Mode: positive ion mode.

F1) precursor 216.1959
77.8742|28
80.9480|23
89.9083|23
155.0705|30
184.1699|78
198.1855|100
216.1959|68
Likely formula C12H25NO2 ([M+H]+, ion C12H26NO2+). This scan alone may not settle the call. It comes off at 29.5 min. Collision energy 21.
Peak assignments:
216.1959 C12H26NO2+ (precursor)
198.1855 C12H24NO+ (loss of H2O)
184.1699 C11H22NO+ (loss of CH4O)

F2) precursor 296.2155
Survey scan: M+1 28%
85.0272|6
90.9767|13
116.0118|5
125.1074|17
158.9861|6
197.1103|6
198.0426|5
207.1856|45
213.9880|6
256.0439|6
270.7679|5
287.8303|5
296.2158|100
Ranked ion formulas (unconfirmed): C16H30N3S+ (37% of fragment height). It comes off at 29.6 min. Collision energy 21.

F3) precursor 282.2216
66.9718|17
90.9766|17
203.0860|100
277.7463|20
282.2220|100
Best ion formula, uncertain: C20H28N+. Some main peaks are unassigned, so the spectrum may be mixed. The spectrum may be mixed. It comes off at 29.5 min. Collision energy 21.

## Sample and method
Sample origin: Homo sapiens; human cytomegalovirus
MS platform: Thermo Orbitrap Exploris 240
This injection: method: positive mode, reversed phase C18; time: 72 hours post infection; treatment: HCMV infection with vehicle (water); strain: primary human foreskin fibroblasts (HFF); material: cultured primary fibroblast cells; chromatography: Reversed phase; Phenomenex Kinetex C18 (100 x 2.1mm,2.6um)
Study: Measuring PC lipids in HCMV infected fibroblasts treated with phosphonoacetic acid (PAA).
